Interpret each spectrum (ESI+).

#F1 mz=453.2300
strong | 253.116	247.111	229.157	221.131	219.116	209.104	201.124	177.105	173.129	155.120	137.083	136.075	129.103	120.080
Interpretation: Fragments with one fitting formula: 136.075 C8H10NO+. Possible markers: 136.075 (tyrosine immonium). Observed at 3.0 min.

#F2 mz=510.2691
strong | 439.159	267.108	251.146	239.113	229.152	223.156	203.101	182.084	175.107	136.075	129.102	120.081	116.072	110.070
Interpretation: Fragments with one fitting formula: 136.075 C8H10NO+, 129.102 C6H13N2O+, 120.081 C8H10N+. Possible markers: 136.075 (tyrosine immonium), 120.081 (phenylalanine immonium). Observed at 3.0 min.

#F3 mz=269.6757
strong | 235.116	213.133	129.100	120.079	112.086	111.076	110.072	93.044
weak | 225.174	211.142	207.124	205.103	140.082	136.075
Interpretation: Unknown. Observed at 3.0 min.

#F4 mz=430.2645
strong | 229.152	216.123	215.138 [C10H19N2O3+]	201.121	200.102 [C8H14N3O3+]	173.126	166.059	155.083	141.102 [C7H13N2O+]	131.117 [C6H15N2O+]	129.102 [C6H13N2O+]	120.081 [C8H10N+]	110.071 [C5H8N3+]	86.097 [C5H12N+]
Interpretation: Ion formula probably C19H36N5O6+. This spectrum alone may not be enough to confirm it. Observed at 3.0 min.

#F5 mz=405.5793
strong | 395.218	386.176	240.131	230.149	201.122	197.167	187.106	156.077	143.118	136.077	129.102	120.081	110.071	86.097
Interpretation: Fragments with one fitting formula: 143.118 C7H15N2O+, 129.102 C6H13N2O+, 120.081 C8H10N+, 110.071 C5H8N3+, 86.097 C5H12N+. Possible markers: 120.081 (phenylalanine immonium), 110.071 (histidine immonium), 86.097 (leucine or isoleucine immonium). Observed at 3.0 min.

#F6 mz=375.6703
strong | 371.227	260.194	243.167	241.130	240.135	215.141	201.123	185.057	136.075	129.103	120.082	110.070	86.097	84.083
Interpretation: Fragments with one fitting formula: 136.075 C8H10NO+. Possible markers: 136.075 (tyrosine immonium). Observed at 3.0 min.

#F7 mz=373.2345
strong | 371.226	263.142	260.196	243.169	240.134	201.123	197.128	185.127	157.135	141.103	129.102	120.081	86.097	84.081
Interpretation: Fragments with one fitting formula: 129.102 C6H13N2O+, 120.081 C8H10N+, 84.081 C5H10N+. Possible markers: 84.081 (lysine or pipecolate immonium). Observed at 3.0 min.

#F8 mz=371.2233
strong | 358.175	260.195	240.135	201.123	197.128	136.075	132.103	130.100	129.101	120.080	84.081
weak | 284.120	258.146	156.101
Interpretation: Fragments with one fitting formula: 136.075 C8H10NO+, 84.081 C5H10N+. Possible markers: 136.075 (tyrosine immonium), 84.081 (lysine or pipecolate immonium). Observed at 3.0 min.

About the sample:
Organism or sample type: Homo sapiens
MS platform: maXis
Sample: clinical group: cystic fibrosis; material: sputum; method: Bruker maXis Impact II, C18 reversed-phase LC-MS/MS; extract: ethyl acetate and methanol
Study: Longitudinal CF Sputum Samples
